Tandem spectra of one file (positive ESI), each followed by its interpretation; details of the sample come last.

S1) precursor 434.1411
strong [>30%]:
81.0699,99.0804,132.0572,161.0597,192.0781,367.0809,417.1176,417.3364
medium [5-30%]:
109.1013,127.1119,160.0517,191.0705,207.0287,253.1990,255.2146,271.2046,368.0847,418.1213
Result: Tentatively Cleomiscosin C, COc1cc(C2Oc3c(OC)cc4ccc(=O)oc4c3OC2CO)cc(OC)c1O or a related isomer (C21H20O9, [M+NH4]+). RT 3.4 min.
Annotated peaks: 81.0699 = C6H9+; 99.0804 = C6H11O+; 109.1013 = C8H13+; 127.1119 = C8H15O+; 161.0597 = C10H9O2+; 191.0705 = C11H11O3+; 207.0287 = C10H7O5+; 367.0809 = C20H15O7+ (loss of CH9NO2); 417.1176 = C21H21O9+ (loss of NH3)
Ranked candidates for C21H20O9 [M+NH4]+: 11% Cleomiscosin C, COc1cc(C2Oc3c(OC)cc4ccc(=O)oc4c3OC2CO)cc(OC)c1O; 89% none of these

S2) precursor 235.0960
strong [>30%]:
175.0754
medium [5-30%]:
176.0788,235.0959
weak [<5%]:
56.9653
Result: Likely formula C13H14O4 ([M+H]+, ion C13H15O4+). RT 3.0 min.
Annotated peaks: 175.0754 = C11H11O2+ (loss of C2H4O2); 235.0959 = C13H15O4+ precursor

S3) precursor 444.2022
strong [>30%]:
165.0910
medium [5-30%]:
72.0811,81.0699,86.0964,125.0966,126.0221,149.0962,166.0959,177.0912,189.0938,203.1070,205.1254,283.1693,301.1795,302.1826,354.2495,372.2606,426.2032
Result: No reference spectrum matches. No confident formula. Small ions: 86.0964 C5H12N+, 81.0699 C6H9+, 72.0811 C4H10N+. RT 3.4 min.

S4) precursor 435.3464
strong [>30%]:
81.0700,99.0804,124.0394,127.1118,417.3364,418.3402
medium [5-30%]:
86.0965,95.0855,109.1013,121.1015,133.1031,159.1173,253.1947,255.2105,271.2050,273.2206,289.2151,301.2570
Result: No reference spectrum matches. No confident formula. Losses from the precursor: H2O to 417.3364. Small ions: 159.1173 C12H15+, 121.1015 C9H13+, 109.1013 C8H13+, 95.0855 C7H11+, 86.0965 C5H12N+, 81.0700 C6H9+. RT 3.4 min.

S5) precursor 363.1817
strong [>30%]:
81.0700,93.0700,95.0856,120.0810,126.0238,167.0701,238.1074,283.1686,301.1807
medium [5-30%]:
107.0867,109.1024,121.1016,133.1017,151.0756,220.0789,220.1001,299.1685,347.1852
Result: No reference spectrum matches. No confident formula. Small ions: 133.1017 C10H13+, 121.1016 C9H13+, 120.0810 C8H10N+, 109.1024 C8H13+, 107.0867 C8H11+, 95.0856 C7H11+, 93.0700 C7H9+, 81.0700 C6H9+. RT 3.3 min.

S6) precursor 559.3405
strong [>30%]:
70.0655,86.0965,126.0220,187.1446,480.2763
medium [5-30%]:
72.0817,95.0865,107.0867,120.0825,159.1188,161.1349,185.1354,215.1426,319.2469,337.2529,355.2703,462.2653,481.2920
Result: Ion formula probably C28H51N2O7S+. RT 3.2 min.
Annotated peaks: 70.0655 = C4H8N+; 72.0817 = C4H10N+; 86.0965 = C5H12N+; 95.0865 = C7H11+; 107.0867 = C8H11+; 126.0220 = C2H8NO3S+; 161.1349 = C9H21S+; 185.1354 = C11H21S+; 187.1446 = C9H19N2O2+; 215.1426 = C15H19O+; 337.2529 = C16H37N2O3S+; 462.2653 = C26H40NO4S+ (loss of C2H11NO3); 480.2763 = C26H42NO5S+ (loss of C2H9NO2)
Ranked candidates for C28H47NO7S [M+NH4]+: 11% CC(CCC(=O)NCCS(=O)(=O)O)C1CCC2C3C(=O)CC4CC(OCCO)CCC4(C)C3CCC12C (in silico); 89% none of these

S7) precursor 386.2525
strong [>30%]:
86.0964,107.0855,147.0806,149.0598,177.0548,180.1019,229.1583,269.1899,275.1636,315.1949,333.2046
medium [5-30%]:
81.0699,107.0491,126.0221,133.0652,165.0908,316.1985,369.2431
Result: Ion formula probably C20H36NO6+. RT 3.2 min.
Annotated peaks: 81.0699 = C6H9+; 107.0491 = C7H7O+; 107.0855 = C8H11+; 133.0652 = C9H9O+; 147.0806 = C10H11O+; 149.0598 = C9H9O2+; 165.0908 = C10H13O2+; 177.0548 = C10H9O3+; 180.1019 = C10H14NO2+; 269.1899 = C19H25O+; 275.1636 = C17H23O3+; 315.1949 = C20H27O3+ (loss of H9NO3); 333.2046 = C20H29O4+ (loss of 2 H2O + NH3)

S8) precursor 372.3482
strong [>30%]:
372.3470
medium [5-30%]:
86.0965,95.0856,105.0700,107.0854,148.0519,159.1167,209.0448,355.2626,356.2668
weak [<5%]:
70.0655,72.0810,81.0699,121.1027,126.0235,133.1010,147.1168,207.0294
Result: Ion formula probably C22H46NO3+. This scan alone may not settle the call. RT 3.3 min.

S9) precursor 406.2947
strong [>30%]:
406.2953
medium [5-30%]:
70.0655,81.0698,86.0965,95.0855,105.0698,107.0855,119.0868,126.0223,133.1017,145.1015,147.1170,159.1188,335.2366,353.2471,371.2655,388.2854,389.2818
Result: The ion is C24H40NO4+. This scan alone may not settle the call. RT 3.2 min.
Annotated peaks: 70.0655 = C4H8N+; 81.0698 = C6H9+; 86.0965 = C5H12N+; 95.0855 = C7H11+; 105.0698 = C8H9+; 107.0855 = C8H11+; 119.0868 = C9H11+; 133.1017 = C10H13+; 145.1015 = C11H13+; 147.1170 = C11H15+; 335.2366 = C24H31O+ (loss of H9NO3); 353.2471 = C24H33O2+ (loss of 2 H2O + NH3); 388.2854 = C24H38NO3+ (loss of H2O); 406.2953 = C24H40NO4+ precursor

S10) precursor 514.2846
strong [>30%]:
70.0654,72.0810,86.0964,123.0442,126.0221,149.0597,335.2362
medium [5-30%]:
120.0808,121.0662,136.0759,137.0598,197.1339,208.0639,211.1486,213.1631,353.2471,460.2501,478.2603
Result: Likely formula C26H43NO7S ([M+H]+, ion C26H44NO7S+). RT 3.0 min.
Annotated peaks: 70.0654 = C4H8N+; 72.0810 = C4H10N+; 86.0964 = C5H12N+; 120.0808 = C8H10N+; 123.0442 = C7H7O2+; 126.0221 = C2H8NO3S+; 136.0759 = C8H10NO+; 137.0598 = C8H9O2+; 149.0597 = C9H9O2+; 197.1339 = C15H17+; 208.0639 = C7H14NO4S+; 211.1486 = C16H19+; 213.1631 = C16H21+; 335.2362 = C24H31O+; 353.2471 = C24H33O2+; 460.2501 = C26H38NO4S+ (loss of 3 H2O); 478.2603 = C26H40NO5S+ (loss of 2 H2O)
Ranked candidates for C26H43NO7S [M+H]+: 18% 7-oxo-taurodeoxycholate, CC(CCC(=O)NCCS(=O)(=O)O)C1CCC2C3C(=O)CC4CC(O)CCC4(C)C3CC(O)C12C; 4% CC(CCC(=O)NCCS(=O)(=O)O)C1CCC2C3C(=O)C(O)C4CC(O)CCC4(C)C3CCC12C (in silico); 3% CC(CCC(=O)NCCS(=O)(=O)O)C1CC(O)C2=C3CCC4CC(O)CCC4(C)C3CC(O)C21C (in silico); 75% none of these

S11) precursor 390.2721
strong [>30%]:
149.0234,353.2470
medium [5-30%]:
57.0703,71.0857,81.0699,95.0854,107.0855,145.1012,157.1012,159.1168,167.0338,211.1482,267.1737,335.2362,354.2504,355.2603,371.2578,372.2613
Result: The ion is C24H37O4+. What was isolated is the M+1 isotope of that ion. RT 3.4 min.

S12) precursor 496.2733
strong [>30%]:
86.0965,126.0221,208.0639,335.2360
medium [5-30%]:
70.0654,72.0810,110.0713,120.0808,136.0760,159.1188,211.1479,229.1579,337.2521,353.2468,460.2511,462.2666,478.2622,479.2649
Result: [M+H-H2O]+ of C26H43NO7S; probably CC(CCC(=O)NCCS(=O)(=O)O)C1CCC2C3C(O)CC4CC(=O)CCC4(C)C3CC(O)C12C or a near isomer. RT 2.9 min.
Annotated peaks: 70.0654 = C4H8N+; 72.0810 = C4H10N+; 86.0965 = C5H12N+; 120.0808 = C8H10N+; 126.0221 = C2H8NO3S+; 136.0760 = C8H10NO+; 208.0639 = C7H14NO4S+; 211.1479 = C16H19+; 229.1579 = C16H21O+; 335.2360 = C24H31O+; 337.2521 = C24H33O+; 353.2468 = C24H33O2+; 460.2511 = C26H38NO4S+ (loss of 2 H2O); 478.2622 = C26H40NO5S+ (loss of H2O)
Ranked candidates: 19% CC(CCC(=O)NCCS(=O)(=O)O)C1CCC2C3C(O)CC4CC(=O)CCC4(C)C3CC(O)C12C as [M+H-H2O]+; 11% CC(CCC(=O)NCCS(=O)(=O)O)C1CCC2C3CCC4CC(=O)CCC4(C)C3=CC(O)C12C as [M+H]+ (in silico); 70% none of these

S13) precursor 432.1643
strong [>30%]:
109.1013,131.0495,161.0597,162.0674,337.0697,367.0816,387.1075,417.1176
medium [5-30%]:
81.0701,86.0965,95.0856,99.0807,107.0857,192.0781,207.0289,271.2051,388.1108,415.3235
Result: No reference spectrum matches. Tentative formulas, best first: C22H26NO8+, score 0.39. Losses from the precursor: C2H7N to 387.1075. Small ions: 109.1013 C8H13+, 107.0857 C8H11+, 95.0856 C7H11+, 86.0965 C5H12N+, 81.0701 C6H9+. RT 3.4 min.

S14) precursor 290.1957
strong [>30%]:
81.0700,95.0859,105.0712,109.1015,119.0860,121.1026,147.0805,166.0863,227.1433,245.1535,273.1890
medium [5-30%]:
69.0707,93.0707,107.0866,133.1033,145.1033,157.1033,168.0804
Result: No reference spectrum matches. No confident formula. Small ions: 119.0860 C9H11+, 109.1015 C8H13+, 107.0866 C8H11+, 105.0712 C8H9+, 95.0859 C7H11+, 93.0707 C7H9+, 81.0700 C6H9+, 69.0707 C5H9+. RT 3.1 min.

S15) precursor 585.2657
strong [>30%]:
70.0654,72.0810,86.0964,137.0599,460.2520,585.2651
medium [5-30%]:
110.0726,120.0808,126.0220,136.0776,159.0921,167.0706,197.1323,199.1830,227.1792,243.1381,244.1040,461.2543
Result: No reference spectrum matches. No confident formula. Small ions: 120.0808 C8H10N+, 86.0964 C5H12N+, 72.0810 C4H10N+, 70.0654 C4H8N+. RT 3.0 min.

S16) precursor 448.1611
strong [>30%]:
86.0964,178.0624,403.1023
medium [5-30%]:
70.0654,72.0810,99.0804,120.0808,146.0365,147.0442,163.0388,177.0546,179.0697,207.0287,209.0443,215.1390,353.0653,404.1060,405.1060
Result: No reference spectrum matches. Tentative formulas, best first: C22H26NO9+, score 0.44. Losses from the precursor: C2H7N to 403.1023. Small ions: 120.0808 C8H10N+, 86.0964 C5H12N+, 72.0810 C4H10N+, 70.0654 C4H8N+. RT 3.1 min.

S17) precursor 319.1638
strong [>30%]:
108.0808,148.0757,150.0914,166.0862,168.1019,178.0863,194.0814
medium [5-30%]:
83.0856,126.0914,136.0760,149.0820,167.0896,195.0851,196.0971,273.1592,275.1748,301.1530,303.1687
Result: Likely formula C17H22N2O4 ([M+H]+, ion C17H23N2O4+). RT 3.2 min.
Annotated peaks: 83.0856 = C6H11+; 108.0808 = C7H10N+; 126.0914 = C7H12NO+; 136.0760 = C8H10NO+; 148.0757 = C9H10NO+; 150.0914 = C9H12NO+; 166.0862 = C9H12NO2+; 168.1019 = C9H14NO2+; 178.0863 = C10H12NO2+; 194.0814 = C10H12NO3+; 196.0971 = C10H14NO3+; 273.1592 = C16H21N2O2+ (loss of CH2O2); 275.1748 = C16H23N2O2+ (loss of CO2); 301.1530 = C17H21N2O3+ (loss of H2O)

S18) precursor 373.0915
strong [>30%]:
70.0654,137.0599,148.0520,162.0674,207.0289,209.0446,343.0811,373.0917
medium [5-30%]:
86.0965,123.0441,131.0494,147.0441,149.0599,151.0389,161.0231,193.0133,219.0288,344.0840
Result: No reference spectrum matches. Tentative formulas, best first: C11H21N2O10S+, score 0.11; C20H13N4O4+, score 0.09. Losses from the precursor: CH2O to 343.0811. Small ions: 86.0965 C5H12N+, 70.0654 C4H8N+. RT 2.9 min.

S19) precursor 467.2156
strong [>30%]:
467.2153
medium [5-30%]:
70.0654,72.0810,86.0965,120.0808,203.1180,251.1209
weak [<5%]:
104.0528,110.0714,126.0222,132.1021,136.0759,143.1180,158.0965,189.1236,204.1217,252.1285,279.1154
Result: Likely formula C24H32N2O6 ([M+Na]+, ion C24H32N2NaO6+). This ion alone may not settle the call. RT 2.9 min.
Annotated peaks: 70.0654 = C4H8N+; 72.0810 = C4H10N+; 86.0965 = C5H12N+; 120.0808 = C8H10N+; 132.1021 = C6H14NO2+; 136.0759 = C8H10NO+; 143.1180 = C7H15N2O+; 158.0965 = C11H12N+; 203.1180 = C12H15N2O+; 279.1154 = C22H15+; 467.2153 = C24H32N2NaO6+ precursor

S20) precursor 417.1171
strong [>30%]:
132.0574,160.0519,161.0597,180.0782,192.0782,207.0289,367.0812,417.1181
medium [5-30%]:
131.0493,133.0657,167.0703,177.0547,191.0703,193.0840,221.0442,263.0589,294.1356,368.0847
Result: Tentatively Clemiscosin D, COc1cc(C2Oc3c(c(OC)cc4ccc(=O)oc34)OC2CO)cc(OC)c1O or a related isomer (C21H20O9, [M+H]+). RT 3.3 min.
Annotated peaks: 131.0493 = C9H7O+; 133.0657 = C9H9O+; 161.0597 = C10H9O2+; 167.0703 = C9H11O3+; 177.0547 = C10H9O3+; 191.0703 = C11H11O3+; 207.0289 = C10H7O5+; 221.0442 = C11H9O5+; 367.0812 = C20H15O7+ (loss of CH6O2); 417.1181 = C21H21O9+ precursor
Ranked candidates for C21H20O9 [M+H]+: 14% Cleomiscosin C, COc1cc(C2Oc3c(OC)cc4ccc(=O)oc4c3OC2CO)cc(OC)c1O; 7% Clemiscosin D, COc1cc(C2Oc3c(c(OC)cc4ccc(=O)oc34)OC2CO)cc(OC)c1O; 4% Aleuritin, COc1cc(C2Oc3c(OC)cc4oc(=O)ccc4c3OC2CO)cc(OC)c1O; 75% none of these

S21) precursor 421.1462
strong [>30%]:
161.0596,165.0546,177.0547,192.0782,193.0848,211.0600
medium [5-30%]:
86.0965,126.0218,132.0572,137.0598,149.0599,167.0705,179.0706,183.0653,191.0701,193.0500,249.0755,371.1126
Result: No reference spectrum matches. No confident formula. Small ions: 86.0965 C5H12N+. RT 3.2 min.

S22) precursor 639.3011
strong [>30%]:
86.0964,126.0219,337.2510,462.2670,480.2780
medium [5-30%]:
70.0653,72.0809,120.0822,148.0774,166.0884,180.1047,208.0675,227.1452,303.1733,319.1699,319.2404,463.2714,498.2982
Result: Ion formula probably C28H51N2O10S2+. RT 3.2 min.
Annotated peaks: 70.0653 = C4H8N+; 72.0809 = C4H10N+; 86.0964 = C5H12N+; 126.0219 = C2H8NO3S+; 166.0884 = C6H16NO2S+; 180.1047 = C7H18NO2S+; 227.1452 = C13H23OS+
Ranked candidates for C28H50N2O10S2 [M+H]+: 10% CC(CCC(=O)NCCS(=O)(=O)O)C1CCC2C3C(O)CC4CC(OS(=O)(=O)OCCN)CCC4(C)C3CC(O)C12C (in silico); 90% none of these

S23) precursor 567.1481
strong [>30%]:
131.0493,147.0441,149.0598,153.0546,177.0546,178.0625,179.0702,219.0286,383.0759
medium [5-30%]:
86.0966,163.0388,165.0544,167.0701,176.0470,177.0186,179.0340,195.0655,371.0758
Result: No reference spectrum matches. No confident formula. Small ions: 86.0966 C5H12N+. RT 3.5 min.

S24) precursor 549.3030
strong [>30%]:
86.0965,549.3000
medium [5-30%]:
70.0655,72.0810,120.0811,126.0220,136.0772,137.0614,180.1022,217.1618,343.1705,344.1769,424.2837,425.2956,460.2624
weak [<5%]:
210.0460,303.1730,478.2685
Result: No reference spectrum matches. No confident formula. Small ions: 120.0811 C8H10N+, 86.0965 C5H12N+, 72.0810 C4H10N+, 70.0655 C4H8N+. RT 3.2 min.

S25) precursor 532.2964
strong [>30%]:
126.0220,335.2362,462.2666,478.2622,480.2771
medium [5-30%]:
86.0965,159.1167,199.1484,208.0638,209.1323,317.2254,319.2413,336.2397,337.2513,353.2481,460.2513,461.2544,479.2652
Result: Likely formula C26H45NO8S ([M+H]+, ion C26H46NO8S+). RT 3.1 min.
Annotated peaks: 86.0965 = C5H12N+; 126.0220 = C2H8NO3S+; 159.1167 = C12H15+; 199.1484 = C15H19+; 208.0638 = C7H14NO4S+; 209.1323 = C16H17+; 317.2254 = C24H29+; 319.2413 = C24H31+; 335.2362 = C24H31O+; 337.2513 = C24H33O+; 460.2513 = C26H38NO4S+ (loss of H8O4); 478.2622 = C26H40NO5S+ (loss of 3 H2O)
Ranked candidates for C26H45NO8S [M+H]+: 6% CC(CCC(=O)NCCS(=O)(=O)O)C1CCC2(O)C3C(O)CC4CC(O)CC(O)C4(C)C3CCC12C; 5% CC(CCC(=O)NCCS(=O)(=O)O)C1CCC2C3C(O)C(O)C4CC(O)CCC4(C)C3CC(O)C12C (in silico); 3% CC(CCC(=O)NCCS(=O)(=O)O)C1CCC2C3C(O)CC4C(O)C(O)CCC4(C)C3CC(O)C12C; 86% none of these

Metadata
Organism: Mus musculus
Acquired on: Q Exactive
Treatment: intermittent hypoxia and hypercapnia
Genotype: Ldlr knockout
Medium: high-fat diet
Material: feces
Health: obstructive sleep apnea model
Time: age 12 weeks
Method: RPLC positive mode Q Exactive
Dataset: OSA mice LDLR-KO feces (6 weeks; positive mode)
